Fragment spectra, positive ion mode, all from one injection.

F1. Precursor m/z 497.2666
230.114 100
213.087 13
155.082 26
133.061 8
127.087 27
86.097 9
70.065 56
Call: Low-mass fragments fit 86.097 C5H12N+, 70.065 C4H8N+. Possible markers: 70.065 (proline immonium). Formula: undetermined. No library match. RT = 1.7 min

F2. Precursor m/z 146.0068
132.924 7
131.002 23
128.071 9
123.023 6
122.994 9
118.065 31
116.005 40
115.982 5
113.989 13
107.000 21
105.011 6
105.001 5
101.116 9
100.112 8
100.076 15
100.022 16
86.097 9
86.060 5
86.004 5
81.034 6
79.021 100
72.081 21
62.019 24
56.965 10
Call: Formula: undetermined. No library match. RT = 14.9 min

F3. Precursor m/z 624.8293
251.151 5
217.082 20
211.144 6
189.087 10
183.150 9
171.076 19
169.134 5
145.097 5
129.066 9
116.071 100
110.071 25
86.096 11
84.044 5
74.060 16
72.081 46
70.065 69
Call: Low-mass fragments fit 116.071 C5H10NO2+, 86.096 C5H12N+, 84.044 C4H6NO+, 74.060 C3H8NO+, 72.081 C4H10N+, 70.065 C4H8N+. Possible markers: 70.065 (proline immonium). Formula: undetermined. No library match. RT = 5.9 min

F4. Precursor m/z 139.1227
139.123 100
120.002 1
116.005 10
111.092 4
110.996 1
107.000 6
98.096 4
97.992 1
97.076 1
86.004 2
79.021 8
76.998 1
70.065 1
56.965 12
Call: Tentative composition C8H15N2+. The call may need more than this one scan. RT = 10.6 min

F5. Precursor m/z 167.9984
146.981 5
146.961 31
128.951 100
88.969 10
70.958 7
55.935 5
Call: Likely inorganic or metal-containing ion. RT = 14.3 min

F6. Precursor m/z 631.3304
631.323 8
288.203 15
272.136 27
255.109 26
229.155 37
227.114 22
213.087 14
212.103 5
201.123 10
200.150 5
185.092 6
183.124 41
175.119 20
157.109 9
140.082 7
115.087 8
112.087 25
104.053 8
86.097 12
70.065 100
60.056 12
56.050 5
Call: Low-mass fragments fit 115.087 C5H11N2O+, 86.097 C5H12N+, 70.065 C4H8N+. Possible markers: 70.065 (proline immonium). Formula: undetermined. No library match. RT = 2.6 min

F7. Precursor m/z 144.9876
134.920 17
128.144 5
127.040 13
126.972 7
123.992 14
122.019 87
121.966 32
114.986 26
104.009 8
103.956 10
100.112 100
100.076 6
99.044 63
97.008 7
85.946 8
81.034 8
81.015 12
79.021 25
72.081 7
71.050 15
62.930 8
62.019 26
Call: Formula: undetermined. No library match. RT = 15.0 min

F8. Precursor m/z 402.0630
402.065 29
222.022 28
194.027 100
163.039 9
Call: Ion C19H16NO7S+, likely [M+H]+ of C19H15NO7S; structure open. RT = 7.0 min.
Annotated peaks: 163.039 C9H7O3+ | 194.027 C9H8NO2S+ | 222.022 C10H8NO3S+ (C9H8O4 lost) | 402.065 C19H16NO7S+ (precursor)

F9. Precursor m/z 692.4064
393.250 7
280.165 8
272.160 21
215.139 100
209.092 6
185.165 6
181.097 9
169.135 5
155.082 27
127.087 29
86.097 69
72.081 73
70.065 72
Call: Low-mass fragments fit 86.097 C5H12N+, 72.081 C4H10N+, 70.065 C4H8N+. Possible markers: 86.097 (leucine or isoleucine immonium), 70.065 (proline immonium). Formula: undetermined. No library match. RT = 6.1 min

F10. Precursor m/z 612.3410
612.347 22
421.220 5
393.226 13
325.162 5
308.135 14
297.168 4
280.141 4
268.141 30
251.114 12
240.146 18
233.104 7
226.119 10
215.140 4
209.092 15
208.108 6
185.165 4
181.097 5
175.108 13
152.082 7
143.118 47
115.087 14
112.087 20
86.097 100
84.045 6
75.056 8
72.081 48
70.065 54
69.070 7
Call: Low-mass fragments fit 115.087 C5H11N2O+, 86.097 C5H12N+, 84.045 C4H6NO+, 75.056 C2H7N2O+, 72.081 C4H10N+, 70.065 C4H8N+, 69.070 C5H9+. Possible markers: 86.097 (leucine or isoleucine immonium), 70.065 (proline immonium). Formula: undetermined. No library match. RT = 3.1 min

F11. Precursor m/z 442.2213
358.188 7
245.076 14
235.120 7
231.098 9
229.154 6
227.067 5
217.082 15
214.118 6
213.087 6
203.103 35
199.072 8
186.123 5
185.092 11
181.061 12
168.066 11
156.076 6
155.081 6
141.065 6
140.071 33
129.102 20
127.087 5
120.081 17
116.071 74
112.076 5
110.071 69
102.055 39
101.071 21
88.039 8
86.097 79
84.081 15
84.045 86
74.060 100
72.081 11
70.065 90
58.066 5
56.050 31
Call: Low-mass fragments fit 156.076 C6H10N3O2+, 141.065 C6H9N2O2+, 120.081 C8H10N+, 116.071 C5H10NO2+, 102.055 C4H8NO2+, 101.071 C4H9N2O+, 88.039 C3H6NO2+, 86.097 C5H12N+, 84.081 C5H10N+, 84.045 C4H6NO+, 74.060 C3H8NO+, 72.081 C4H10N+, 70.065 C4H8N+, 58.066 C3H8N+, 56.050 C3H6N+. Possible markers: 120.081 (phenylalanine immonium), 86.097 (leucine or isoleucine immonium), 84.081 (lysine or pipecolate immonium). Formula: undetermined. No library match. RT = 3.9 min

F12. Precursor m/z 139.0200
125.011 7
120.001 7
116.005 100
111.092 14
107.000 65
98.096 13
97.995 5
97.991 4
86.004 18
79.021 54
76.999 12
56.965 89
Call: Formula: undetermined. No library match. RT = 9.3 min

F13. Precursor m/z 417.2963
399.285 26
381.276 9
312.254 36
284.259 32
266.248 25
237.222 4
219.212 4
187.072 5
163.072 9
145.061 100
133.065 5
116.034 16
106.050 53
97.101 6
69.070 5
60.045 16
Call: Ion C21H41N2O6+, likely [M+H]+ of C21H40N2O6; structure open. Likely class: Carboxylic acids and derivatives. A better scan would help confirm this. RT = 10.8 min.
Annotated peaks: 60.045 C2H6NO+ | 69.070 C5H9+ | 97.101 C7H13+ | 106.050 C3H8NO3+ | 116.034 C4H6NO3+ | 133.065 C9H9O+ | 145.061 C5H9N2O3+ | 163.072 C5H11N2O4+ | 187.072 C7H11N2O4+ | 219.212 C16H27+ (C5H14N2O6 lost) | 237.222 C16H29O+ (C5H12N2O5 lost) | 266.248 C17H32NO+ (C4H9NO5 lost) | 284.259 C17H34NO2+ (C4H7NO4 lost) | 312.254 C18H34NO3+ (C3H7NO3 lost) | 381.276 C21H37N2O4+ (2 H2O lost) | 399.285 C21H39N2O5+ (H2O lost)
Candidates for C21H40N2O6 [M+H]+, with the chance of each: 0.13 CCCCCCCCCCCCCC(O)CC(=O)NCC(=O)NC(CO)C(=O)O (in silico) | 0.05 CC(C)CCCCCCCCCCC(O)CC(=O)NCC(=O)NC(CO)C(=O)O (in silico) | 0.82 none of these

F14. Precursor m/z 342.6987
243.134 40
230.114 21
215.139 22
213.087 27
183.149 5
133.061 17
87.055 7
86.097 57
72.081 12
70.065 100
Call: Low-mass fragments fit 87.055 C3H7N2O+, 86.097 C5H12N+, 72.081 C4H10N+, 70.065 C4H8N+. Possible markers: 86.097 (leucine or isoleucine immonium), 70.065 (proline immonium). Formula: undetermined. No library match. RT = 4.5 min

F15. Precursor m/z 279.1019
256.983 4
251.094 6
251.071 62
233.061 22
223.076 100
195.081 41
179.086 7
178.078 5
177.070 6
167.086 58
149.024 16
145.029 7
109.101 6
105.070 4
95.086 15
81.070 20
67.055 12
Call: Ion C18H15O3+, likely [M+H]+ of C18H14O3; structure open. RT = 11.0 min.
Annotated peaks: 67.055 C5H7+ | 81.070 C6H9+ (C12H6O3 lost) | 105.070 C8H9+ (C10H6O3 lost) | 145.029 C9H5O2+ (C9H10O lost) | 149.024 C8H5O3+ (C10H10 lost) | 167.086 C13H11+ (C5H4O3 lost) | 177.070 C14H9+ (C4H6O3 lost) | 179.086 C14H11+ (C4H4O3 lost) | 195.081 C14H11O+ (C4H4O2 lost) | 223.076 C15H11O2+ (C3H4O lost) | 233.061 C16H9O2+ (C2H6O lost) | 251.071 C16H11O3+ (C2H4 lost)
Candidates, with the chance of each: 0.49 2-ethoxy-3-phenylnaphthalene-1,4-dione, CCOC1=C(c2ccccc2)C(=O)c2ccccc2C1=O as [M+H]+ | 0.07 2-ethoxy-6-phenylnaphthalene-1,4-dione, CCOC1=CC(=O)c2cc(-c3ccccc3)ccc2C1=O as [M+H]+ | 0.04 ethyl 2-[3-(2-hydroxyphenyl)prop-2-enoyl]benzoate, CCOC(=O)c1ccccc1C(=O)C=Cc1ccccc1O as [M+H-H2O]+ | 0.03 CCOC1=C(c2ccccc2)C(=O)C(=O)c2ccccc21 as [M+H]+ (in silico) | 0.37 none of these

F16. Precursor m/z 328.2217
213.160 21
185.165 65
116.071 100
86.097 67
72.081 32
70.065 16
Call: Tentatively Leu-Val-Pro, CC(C)CC(N)C(=O)NC(C(=O)N1CCCC1C(=O)O)C(C)C or a related isomer (C16H29N3O4, [M+H]+). RT = 1.5 min.
Annotated peaks: 70.065 C4H8N+ | 72.081 C4H10N+ | 86.097 C5H12N+ | 116.071 C5H10NO2+ | 185.165 C10H21N2O+ (C6H9NO3 lost) | 213.160 C11H21N2O2+ (C5H9NO2 lost)
Candidates for C16H29N3O4 [M+H]+, with the chance of each: 0.10 Ile-Val-Pro, CCC(C)C(N)C(=O)NC(C(=O)N1CCCC1C(=O)O)C(C)C | 0.08 Val-Ile-Pro, CCC(C)C(NC(=O)C(N)C(C)C)C(=O)N1CCCC1C(=O)O | 0.06 Leu-Val-Pro, CC(C)CC(N)C(=O)NC(C(=O)N1CCCC1C(=O)O)C(C)C | 0.04 Val-Leu-Pro, CC(C)CC(NC(=O)C(N)C(C)C)C(=O)N1CCCC1C(=O)O | 0.72 none of these

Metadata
Organism or sample type: Bacteroides thetaiotaomicron
Mass spectrometer: Q Exactive
Preparation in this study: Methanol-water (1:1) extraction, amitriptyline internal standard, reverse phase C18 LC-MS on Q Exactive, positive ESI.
Strain: VPI-5482
Extract: methanol-water (1:1)
Material: culture supernatant
Method: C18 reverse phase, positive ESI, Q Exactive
Time: 12 h
Medium: diluted BHI
Treatment: reference chemical mix
Dose: 50 uL
Setting: anaerobic
Study: Bacteroides thetaiotaomicron
Tags: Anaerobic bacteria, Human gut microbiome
